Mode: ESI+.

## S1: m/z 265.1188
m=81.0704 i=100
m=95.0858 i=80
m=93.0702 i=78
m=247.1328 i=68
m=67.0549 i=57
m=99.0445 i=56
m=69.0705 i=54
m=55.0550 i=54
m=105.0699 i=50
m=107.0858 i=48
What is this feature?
Likely Phenylacetylglutamine, NC(=O)CCC(NC(=O)Cc1ccccc1)C(=O)O (C13H16N2O4, [M+H]+). This scan alone may not settle the call. Estimated probability 0.75. Retention 514 s.
Annotated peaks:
- 55.0550 C4H7+
- 67.0549 C5H7+
- 69.0705 C5H9+
- 81.0704 C6H9+
- 93.0702 C7H9+ (piece *Cc1ccccc1)
- 95.0858 C7H11+
- 99.0445 C5H7O2+
- 105.0699 C8H9+
- 107.0858 C8H11+
Ranked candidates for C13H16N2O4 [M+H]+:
- Phenylacetylglutamine, NC(=O)CCC(NC(=O)Cc1ccccc1)C(=O)O, p=0.75
- not listed, p=0.25

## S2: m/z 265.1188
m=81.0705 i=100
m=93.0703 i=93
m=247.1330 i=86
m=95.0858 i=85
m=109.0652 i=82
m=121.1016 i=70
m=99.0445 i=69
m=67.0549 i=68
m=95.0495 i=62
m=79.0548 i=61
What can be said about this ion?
Likely Phenylacetylglutamine, NC(=O)CCC(NC(=O)Cc1ccccc1)C(=O)O (C13H16N2O4, [M+H]+). This scan alone may not settle the call. Estimated probability 0.88. Retention 498 s.
Annotated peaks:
- 67.0549 C5H7+
- 79.0548 C6H7+ (piece *c1ccccc1)
- 81.0705 C6H9+
- 93.0703 C7H9+ (piece *Cc1ccccc1)
- 95.0495 C6H7O+
- 95.0858 C7H11+
- 99.0445 C5H7O2+
- 109.0652 C7H9O+
- 121.1016 C9H13+
Ranked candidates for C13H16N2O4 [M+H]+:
- Phenylacetylglutamine, NC(=O)CCC(NC(=O)Cc1ccccc1)C(=O)O, p=0.88
- not listed, p=0.12

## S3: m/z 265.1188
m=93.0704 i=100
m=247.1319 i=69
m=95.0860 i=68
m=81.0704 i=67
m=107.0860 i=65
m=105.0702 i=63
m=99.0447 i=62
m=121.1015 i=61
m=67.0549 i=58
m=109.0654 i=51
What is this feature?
Likely Phenylacetylglutamine, NC(=O)CCC(NC(=O)Cc1ccccc1)C(=O)O (C13H16N2O4, [M+H]+). Class: Carboxylic acids and derivatives. This scan alone may not settle the call. Estimated probability 0.75. Retention 494 s.
Annotated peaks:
- 67.0549 C5H7+
- 81.0704 C6H9+
- 93.0704 C7H9+ (piece *Cc1ccccc1)
- 95.0860 C7H11+
- 99.0447 C5H7O2+
- 105.0702 C8H9+
- 107.0860 C8H11+
- 109.0654 C7H9O+
- 121.1015 C9H13+
Ranked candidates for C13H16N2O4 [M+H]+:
- Phenylacetylglutamine, NC(=O)CCC(NC(=O)Cc1ccccc1)C(=O)O, p=0.75
- not listed, p=0.25

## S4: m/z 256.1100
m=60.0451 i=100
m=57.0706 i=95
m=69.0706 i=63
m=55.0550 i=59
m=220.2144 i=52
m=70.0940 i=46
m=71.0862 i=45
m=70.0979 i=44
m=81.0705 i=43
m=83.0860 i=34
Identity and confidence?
Best ion formula, uncertain: C13H19ClNO2+. This scan alone may not settle the call. Estimated probability 0.78. Retention 486 s.
Annotated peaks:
- 55.0550 C4H7+
- 57.0706 C4H9+
- 60.0451 C2H6NO+
- 69.0706 C5H9+
- 71.0862 C5H11+
- 81.0705 C6H9+
- 83.0860 C6H11+

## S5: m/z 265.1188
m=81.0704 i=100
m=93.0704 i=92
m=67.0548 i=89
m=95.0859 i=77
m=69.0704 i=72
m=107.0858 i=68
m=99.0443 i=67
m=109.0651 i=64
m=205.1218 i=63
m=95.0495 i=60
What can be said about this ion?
Likely Phenylacetylglutamine, NC(=O)CCC(NC(=O)Cc1ccccc1)C(=O)O (C13H16N2O4, [M+H]+). Class: Carboxylic acids and derivatives. This scan alone may not settle the call. Estimated probability 0.75. Retention 497 s.
Annotated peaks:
- 67.0548 C5H7+
- 69.0704 C5H9+
- 81.0704 C6H9+
- 93.0704 C7H9+ (piece *Cc1ccccc1)
- 95.0495 C6H7O+
- 95.0859 C7H11+
- 99.0443 C5H7O2+
- 107.0858 C8H11+
- 109.0651 C7H9O+
Ranked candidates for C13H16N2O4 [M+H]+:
- Phenylacetylglutamine, NC(=O)CCC(NC(=O)Cc1ccccc1)C(=O)O, p=0.75
- not listed, p=0.25

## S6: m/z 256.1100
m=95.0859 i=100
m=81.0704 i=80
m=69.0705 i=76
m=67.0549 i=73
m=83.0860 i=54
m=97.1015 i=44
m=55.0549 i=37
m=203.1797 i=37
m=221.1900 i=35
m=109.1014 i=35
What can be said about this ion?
Best ion formula, uncertain: C13H19ClNO2+. This scan alone may not settle the call. Estimated probability 0.69. Retention 502 s.
Annotated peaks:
- 55.0549 C4H7+
- 67.0549 C5H7+
- 69.0705 C5H9+
- 81.0704 C6H9+
- 83.0860 C6H11+
- 95.0859 C7H11+
- 97.1015 C7H13+
- 109.1014 C8H13+

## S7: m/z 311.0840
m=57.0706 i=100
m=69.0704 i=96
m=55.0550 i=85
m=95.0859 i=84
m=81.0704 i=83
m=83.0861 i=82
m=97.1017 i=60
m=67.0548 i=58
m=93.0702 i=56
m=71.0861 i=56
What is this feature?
Low-mass fragments fit 97.1017 C7H13+, 95.0859 C7H11+, 93.0702 C7H9+, 83.0861 C6H11+, 81.0704 C6H9+, 71.0861 C5H11+, 69.0704 C5H9+, 67.0548 C5H7+, 57.0706 C4H9+, 55.0550 C4H7+. Retention 512 s.

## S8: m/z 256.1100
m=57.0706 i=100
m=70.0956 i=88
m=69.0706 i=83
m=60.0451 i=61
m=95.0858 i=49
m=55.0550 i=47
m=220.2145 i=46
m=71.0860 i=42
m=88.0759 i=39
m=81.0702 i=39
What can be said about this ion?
Best ion formula, uncertain: C13H19ClNO2+. This scan alone may not settle the call. Estimated probability 0.79. Retention 488 s.
Annotated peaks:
- 55.0550 C4H7+
- 57.0706 C4H9+
- 60.0451 C2H6NO+
- 69.0706 C5H9+
- 71.0860 C5H11+
- 81.0702 C6H9+
- 88.0759 C4H10NO+
- 95.0858 C7H11+

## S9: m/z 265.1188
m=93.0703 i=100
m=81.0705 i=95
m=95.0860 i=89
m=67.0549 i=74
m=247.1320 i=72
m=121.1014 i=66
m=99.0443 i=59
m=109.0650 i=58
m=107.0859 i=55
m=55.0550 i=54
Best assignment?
Likely Phenylacetylglutamine, NC(=O)CCC(NC(=O)Cc1ccccc1)C(=O)O (C13H16N2O4, [M+H]+). Class: Carboxylic acids and derivatives. This scan alone may not settle the call. Estimated probability 0.74. Retention 496 s.
Annotated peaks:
- 55.0550 C4H7+
- 67.0549 C5H7+
- 81.0705 C6H9+
- 93.0703 C7H9+ (piece *Cc1ccccc1)
- 95.0860 C7H11+
- 99.0443 C5H7O2+
- 107.0859 C8H11+
- 109.0650 C7H9O+
- 121.1014 C9H13+
Ranked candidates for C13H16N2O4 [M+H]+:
- Phenylacetylglutamine, NC(=O)CCC(NC(=O)Cc1ccccc1)C(=O)O, p=0.74
- not listed, p=0.26

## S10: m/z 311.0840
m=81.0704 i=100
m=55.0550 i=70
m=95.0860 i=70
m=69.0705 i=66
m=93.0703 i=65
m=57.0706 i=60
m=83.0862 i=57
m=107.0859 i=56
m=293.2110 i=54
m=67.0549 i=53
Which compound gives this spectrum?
Low-mass fragments fit 107.0859 C8H11+, 95.0860 C7H11+, 93.0703 C7H9+, 83.0862 C6H11+, 81.0704 C6H9+, 69.0705 C5H9+, 67.0549 C5H7+, 57.0706 C4H9+, 55.0550 C4H7+. Tentative formulas, best first: C18H16O3P+ (91% of fragment height); C19H16ClO2+ (91% of fragment height). Retention 490 s.

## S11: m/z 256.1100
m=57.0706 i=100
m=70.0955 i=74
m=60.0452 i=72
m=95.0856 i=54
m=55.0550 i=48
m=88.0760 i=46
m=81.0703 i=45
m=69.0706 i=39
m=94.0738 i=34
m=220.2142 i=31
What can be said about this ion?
Best ion formula, uncertain: C13H19ClNO2+. This scan alone may not settle the call. Estimated probability 0.77. Retention 488 s.
Annotated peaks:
- 55.0550 C4H7+
- 57.0706 C4H9+
- 60.0452 C2H6NO+
- 69.0706 C5H9+
- 81.0703 C6H9+
- 88.0760 C4H10NO+
- 95.0856 C7H11+

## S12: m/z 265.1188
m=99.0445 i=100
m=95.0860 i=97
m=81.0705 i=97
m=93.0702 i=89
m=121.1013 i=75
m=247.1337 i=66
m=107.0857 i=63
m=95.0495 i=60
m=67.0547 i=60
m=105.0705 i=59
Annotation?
Likely Phenylacetylglutamine, NC(=O)CCC(NC(=O)Cc1ccccc1)C(=O)O (C13H16N2O4, [M+H]+). Class: Carboxylic acids and derivatives. This scan alone may not settle the call. Estimated probability 0.75. Retention 494 s.
Annotated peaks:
- 67.0547 C5H7+
- 81.0705 C6H9+
- 93.0702 C7H9+ (piece *Cc1ccccc1)
- 95.0495 C6H7O+
- 95.0860 C7H11+
- 99.0445 C5H7O2+
- 105.0705 C8H9+
- 107.0857 C8H11+
- 121.1013 C9H13+
Ranked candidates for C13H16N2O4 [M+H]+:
- Phenylacetylglutamine, NC(=O)CCC(NC(=O)Cc1ccccc1)C(=O)O, p=0.75
- not listed, p=0.25

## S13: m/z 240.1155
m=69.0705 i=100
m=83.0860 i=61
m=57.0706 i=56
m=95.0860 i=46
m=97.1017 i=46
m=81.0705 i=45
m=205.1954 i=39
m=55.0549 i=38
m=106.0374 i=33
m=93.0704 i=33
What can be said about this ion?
Best ion formula, uncertain: C13H19ClNO+. Estimated probability 0.53. Retention 514 s.
Annotated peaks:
- 55.0549 C4H7+
- 57.0706 C4H9+
- 69.0705 C5H9+
- 81.0705 C6H9+
- 83.0860 C6H11+
- 93.0704 C7H9+
- 95.0860 C7H11+
- 97.1017 C7H13+

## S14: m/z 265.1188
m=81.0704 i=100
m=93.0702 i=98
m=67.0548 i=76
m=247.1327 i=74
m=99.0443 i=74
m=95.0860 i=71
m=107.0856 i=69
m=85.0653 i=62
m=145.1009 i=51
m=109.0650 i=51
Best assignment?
Likely Phenylacetylglutamine, NC(=O)CCC(NC(=O)Cc1ccccc1)C(=O)O (C13H16N2O4, [M+H]+). This scan alone may not settle the call. Estimated probability 0.74. Retention 493 s.
Annotated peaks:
- 67.0548 C5H7+
- 81.0704 C6H9+
- 85.0653 C5H9O+
- 93.0702 C7H9+ (piece *Cc1ccccc1)
- 95.0860 C7H11+
- 99.0443 C5H7O2+
- 107.0856 C8H11+
- 109.0650 C7H9O+
- 145.1009 C11H13+
Ranked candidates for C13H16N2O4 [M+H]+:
- Phenylacetylglutamine, NC(=O)CCC(NC(=O)Cc1ccccc1)C(=O)O, p=0.74
- not listed, p=0.26

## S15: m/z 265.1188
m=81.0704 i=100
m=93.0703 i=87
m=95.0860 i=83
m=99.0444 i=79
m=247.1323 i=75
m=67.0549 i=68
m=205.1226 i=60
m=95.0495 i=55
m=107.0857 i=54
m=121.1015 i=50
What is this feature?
Likely Phenylacetylglutamine, NC(=O)CCC(NC(=O)Cc1ccccc1)C(=O)O (C13H16N2O4, [M+H]+). This scan alone may not settle the call. Estimated probability 0.75. Retention 503 s.
Annotated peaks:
- 67.0549 C5H7+
- 81.0704 C6H9+
- 93.0703 C7H9+ (piece *Cc1ccccc1)
- 95.0495 C6H7O+
- 95.0860 C7H11+
- 99.0444 C5H7O2+
- 107.0857 C8H11+
- 121.1015 C9H13+
Ranked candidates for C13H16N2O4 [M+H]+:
- Phenylacetylglutamine, NC(=O)CCC(NC(=O)Cc1ccccc1)C(=O)O, p=0.75
- not listed, p=0.25

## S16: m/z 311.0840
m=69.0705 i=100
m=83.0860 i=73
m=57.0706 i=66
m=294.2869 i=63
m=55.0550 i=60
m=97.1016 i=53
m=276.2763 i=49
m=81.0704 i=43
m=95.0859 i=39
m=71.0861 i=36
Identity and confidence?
Low-mass fragments fit 97.1016 C7H13+, 95.0859 C7H11+, 83.0860 C6H11+, 81.0704 C6H9+, 71.0861 C5H11+, 69.0705 C5H9+, 57.0706 C4H9+, 55.0550 C4H7+. Retention 514 s.

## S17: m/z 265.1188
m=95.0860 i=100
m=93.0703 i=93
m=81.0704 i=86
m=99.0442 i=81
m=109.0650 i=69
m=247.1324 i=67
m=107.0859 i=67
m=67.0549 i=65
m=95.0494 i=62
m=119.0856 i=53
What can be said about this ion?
Likely Phenylacetylglutamine, NC(=O)CCC(NC(=O)Cc1ccccc1)C(=O)O (C13H16N2O4, [M+H]+). Class: Carboxylic acids and derivatives. This scan alone may not settle the call. Estimated probability 0.74. Retention 491 s.
Annotated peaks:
- 67.0549 C5H7+
- 81.0704 C6H9+
- 93.0703 C7H9+ (piece *Cc1ccccc1)
- 95.0494 C6H7O+
- 95.0860 C7H11+
- 99.0442 C5H7O2+
- 107.0859 C8H11+
- 109.0650 C7H9O+
- 119.0856 C9H11+
Ranked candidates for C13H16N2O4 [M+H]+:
- Phenylacetylglutamine, NC(=O)CCC(NC(=O)Cc1ccccc1)C(=O)O, p=0.74
- not listed, p=0.26

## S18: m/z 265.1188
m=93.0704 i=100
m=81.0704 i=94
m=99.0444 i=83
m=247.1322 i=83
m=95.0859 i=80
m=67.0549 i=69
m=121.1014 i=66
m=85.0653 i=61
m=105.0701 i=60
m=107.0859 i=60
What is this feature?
Likely Phenylacetylglutamine, NC(=O)CCC(NC(=O)Cc1ccccc1)C(=O)O (C13H16N2O4, [M+H]+). This scan alone may not settle the call. Estimated probability 0.75. Retention 498 s.
Annotated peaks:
- 67.0549 C5H7+
- 81.0704 C6H9+
- 85.0653 C5H9O+
- 93.0704 C7H9+ (piece *Cc1ccccc1)
- 95.0859 C7H11+
- 99.0444 C5H7O2+
- 105.0701 C8H9+
- 107.0859 C8H11+
- 121.1014 C9H13+
Ranked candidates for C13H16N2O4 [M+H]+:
- Phenylacetylglutamine, NC(=O)CCC(NC(=O)Cc1ccccc1)C(=O)O, p=0.75
- not listed, p=0.25

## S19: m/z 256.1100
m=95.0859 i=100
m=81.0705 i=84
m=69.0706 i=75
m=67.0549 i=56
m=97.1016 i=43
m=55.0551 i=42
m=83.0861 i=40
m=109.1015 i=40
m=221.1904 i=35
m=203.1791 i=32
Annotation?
Best ion formula, uncertain: C13H19ClNO2+. This scan alone may not settle the call. Estimated probability 0.70. Retention 502 s.
Annotated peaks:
- 55.0551 C4H7+
- 67.0549 C5H7+
- 69.0706 C5H9+
- 81.0705 C6H9+
- 83.0861 C6H11+
- 95.0859 C7H11+
- 97.1016 C7H13+
- 109.1015 C8H13+

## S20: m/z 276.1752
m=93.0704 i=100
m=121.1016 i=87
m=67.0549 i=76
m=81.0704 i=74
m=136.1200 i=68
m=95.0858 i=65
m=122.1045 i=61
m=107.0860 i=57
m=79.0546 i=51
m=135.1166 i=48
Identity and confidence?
Ion formula C20H22N+; adduct and structure open. This scan alone may not settle the call. Estimated probability 0.97. Retention 514 s.
Annotated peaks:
- 67.0549 C5H7+
- 79.0546 C6H7+
- 81.0704 C6H9+
- 93.0704 C7H9+
- 95.0858 C7H11+
- 107.0860 C8H11+
- 121.1016 C9H13+
- 135.1166 C10H15+

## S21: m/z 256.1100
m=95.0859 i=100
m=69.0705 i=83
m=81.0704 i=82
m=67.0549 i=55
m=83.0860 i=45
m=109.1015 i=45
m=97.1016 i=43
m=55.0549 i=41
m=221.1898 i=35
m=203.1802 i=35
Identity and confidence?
Best ion formula, uncertain: C13H19ClNO2+. This scan alone may not settle the call. Estimated probability 0.69. Retention 501 s.
Annotated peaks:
- 55.0549 C4H7+
- 67.0549 C5H7+
- 69.0705 C5H9+
- 81.0704 C6H9+
- 83.0860 C6H11+
- 95.0859 C7H11+
- 97.1016 C7H13+
- 109.1015 C8H13+

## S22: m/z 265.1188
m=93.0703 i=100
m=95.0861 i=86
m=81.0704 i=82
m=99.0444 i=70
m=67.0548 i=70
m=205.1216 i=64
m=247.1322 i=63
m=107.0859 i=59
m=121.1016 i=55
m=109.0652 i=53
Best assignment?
Likely Phenylacetylglutamine, NC(=O)CCC(NC(=O)Cc1ccccc1)C(=O)O (C13H16N2O4, [M+H]+). This scan alone may not settle the call. Estimated probability 0.74. Retention 492 s.
Annotated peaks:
- 67.0548 C5H7+
- 81.0704 C6H9+
- 93.0703 C7H9+ (piece *Cc1ccccc1)
- 95.0861 C7H11+
- 99.0444 C5H7O2+
- 107.0859 C8H11+
- 109.0652 C7H9O+
- 121.1016 C9H13+
Ranked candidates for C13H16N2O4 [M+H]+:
- Phenylacetylglutamine, NC(=O)CCC(NC(=O)Cc1ccccc1)C(=O)O, p=0.74
- not listed, p=0.26

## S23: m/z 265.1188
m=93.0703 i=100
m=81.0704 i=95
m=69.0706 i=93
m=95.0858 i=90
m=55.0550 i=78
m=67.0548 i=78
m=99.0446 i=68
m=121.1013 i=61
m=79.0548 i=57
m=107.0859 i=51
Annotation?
Likely Phenylacetylglutamine, NC(=O)CCC(NC(=O)Cc1ccccc1)C(=O)O (C13H16N2O4, [M+H]+). This scan alone may not settle the call. Estimated probability 0.75. Retention 511 s.
Annotated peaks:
- 55.0550 C4H7+
- 67.0548 C5H7+
- 69.0706 C5H9+
- 79.0548 C6H7+ (piece *c1ccccc1)
- 81.0704 C6H9+
- 93.0703 C7H9+ (piece *Cc1ccccc1)
- 95.0858 C7H11+
- 99.0446 C5H7O2+
- 107.0859 C8H11+
- 121.1013 C9H13+
Ranked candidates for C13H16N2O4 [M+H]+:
- Phenylacetylglutamine, NC(=O)CCC(NC(=O)Cc1ccccc1)C(=O)O, p=0.75
- not listed, p=0.25

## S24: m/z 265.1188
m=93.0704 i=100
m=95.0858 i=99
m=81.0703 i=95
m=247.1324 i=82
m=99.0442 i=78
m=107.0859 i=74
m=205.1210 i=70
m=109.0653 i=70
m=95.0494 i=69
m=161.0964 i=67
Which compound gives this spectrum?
Likely Phenylacetylglutamine, NC(=O)CCC(NC(=O)Cc1ccccc1)C(=O)O (C13H16N2O4, [M+H]+). This scan alone may not settle the call. Estimated probability 0.75. Retention 491 s.
Annotated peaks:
- 81.0703 C6H9+
- 93.0704 C7H9+ (piece *Cc1ccccc1)
- 95.0494 C6H7O+
- 95.0858 C7H11+
- 99.0442 C5H7O2+
- 107.0859 C8H11+
- 109.0653 C7H9O+
- 161.0964 C11H13O+
Ranked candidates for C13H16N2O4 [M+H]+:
- Phenylacetylglutamine, NC(=O)CCC(NC(=O)Cc1ccccc1)C(=O)O, p=0.75
- not listed, p=0.25

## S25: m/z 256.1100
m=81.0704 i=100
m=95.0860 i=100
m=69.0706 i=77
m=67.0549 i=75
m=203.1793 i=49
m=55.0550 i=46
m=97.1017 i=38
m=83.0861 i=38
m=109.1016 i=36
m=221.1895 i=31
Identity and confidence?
Best ion formula, uncertain: C13H19ClNO2+. This scan alone may not settle the call. Estimated probability 0.74. Retention 496 s.
Annotated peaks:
- 55.0550 C4H7+
- 67.0549 C5H7+
- 69.0706 C5H9+
- 81.0704 C6H9+
- 83.0861 C6H11+
- 95.0860 C7H11+
- 97.1017 C7H13+
- 109.1016 C8H13+

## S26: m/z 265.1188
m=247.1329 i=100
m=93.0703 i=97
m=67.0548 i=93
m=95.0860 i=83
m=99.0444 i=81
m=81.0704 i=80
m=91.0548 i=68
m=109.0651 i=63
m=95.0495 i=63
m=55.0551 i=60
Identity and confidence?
Ion formula C13H17N2O4+; adduct and structure open. Class: Carboxylic acids and derivatives. This scan alone may not settle the call. Estimated probability 0.98. Retention 487 s.
Annotated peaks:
- 55.0551 C4H7+
- 67.0548 C5H7+
- 81.0704 C6H9+
- 91.0548 C7H7+
- 93.0703 C7H9+
- 95.0495 C6H7O+
- 95.0860 C7H11+
- 99.0444 C5H7O2+
- 109.0651 C7H9O+

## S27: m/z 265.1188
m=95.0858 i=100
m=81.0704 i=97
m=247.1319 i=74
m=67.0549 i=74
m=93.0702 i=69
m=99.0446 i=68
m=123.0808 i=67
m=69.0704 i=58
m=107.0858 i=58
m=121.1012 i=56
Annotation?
Best ion formula, uncertain: C13H17N2O4+. This scan alone may not settle the call. Estimated probability 0.83. Retention 501 s.
Annotated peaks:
- 67.0549 C5H7+
- 69.0704 C5H9+
- 81.0704 C6H9+
- 93.0702 C7H9+
- 95.0858 C7H11+
- 99.0446 C5H7O2+
- 107.0858 C8H11+
- 121.1012 C9H13+
- 123.0808 C8H11O+
Ranked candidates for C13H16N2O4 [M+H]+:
- Phenylacetylglutamine, NC(=O)CCC(NC(=O)Cc1ccccc1)C(=O)O, p=0.17
- not listed, p=0.83

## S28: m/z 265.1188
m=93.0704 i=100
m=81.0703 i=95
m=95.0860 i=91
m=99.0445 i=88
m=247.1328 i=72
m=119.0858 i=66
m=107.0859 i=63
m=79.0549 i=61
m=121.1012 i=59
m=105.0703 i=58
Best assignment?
Likely Phenylacetylglutamine, NC(=O)CCC(NC(=O)Cc1ccccc1)C(=O)O (C13H16N2O4, [M+H]+). Class: Carboxylic acids and derivatives. This scan alone may not settle the call. Estimated probability 0.75. Retention 496 s.
Annotated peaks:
- 79.0549 C6H7+ (piece *c1ccccc1)
- 81.0703 C6H9+
- 93.0704 C7H9+ (piece *Cc1ccccc1)
- 95.0860 C7H11+
- 99.0445 C5H7O2+
- 105.0703 C8H9+
- 107.0859 C8H11+
- 119.0858 C9H11+
- 121.1012 C9H13+
Ranked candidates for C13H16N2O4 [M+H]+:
- Phenylacetylglutamine, NC(=O)CCC(NC(=O)Cc1ccccc1)C(=O)O, p=0.75
- not listed, p=0.25

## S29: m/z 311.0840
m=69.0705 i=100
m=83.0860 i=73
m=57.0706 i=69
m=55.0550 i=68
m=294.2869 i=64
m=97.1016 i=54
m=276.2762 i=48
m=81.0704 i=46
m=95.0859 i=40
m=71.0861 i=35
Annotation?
Low-mass fragments fit 97.1016 C7H13+, 95.0859 C7H11+, 83.0860 C6H11+, 81.0704 C6H9+, 71.0861 C5H11+, 69.0705 C5H9+, 57.0706 C4H9+, 55.0550 C4H7+. Retention 513 s.

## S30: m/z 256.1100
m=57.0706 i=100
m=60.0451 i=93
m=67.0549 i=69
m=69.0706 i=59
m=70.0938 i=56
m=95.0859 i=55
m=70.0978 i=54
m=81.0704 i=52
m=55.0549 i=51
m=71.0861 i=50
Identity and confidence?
Best ion formula, uncertain: C13H19ClNO2+. This scan alone may not settle the call. Estimated probability 0.78. Retention 487 s.
Annotated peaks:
- 55.0549 C4H7+
- 57.0706 C4H9+
- 60.0451 C2H6NO+
- 67.0549 C5H7+
- 69.0706 C5H9+
- 71.0861 C5H11+
- 81.0704 C6H9+
- 95.0859 C7H11+

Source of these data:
Source given for the study: chemicals
MS platform: Q Exactive Plus
Study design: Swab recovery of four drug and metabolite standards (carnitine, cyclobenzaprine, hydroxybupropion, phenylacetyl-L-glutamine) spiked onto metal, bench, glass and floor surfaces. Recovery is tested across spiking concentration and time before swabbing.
Setting: Metal surface
Time: 10080 min
Dose: 50 uM
Material: phenylacetyl L-glutamine
Project: Swabbing Project Massive Documents data
Repository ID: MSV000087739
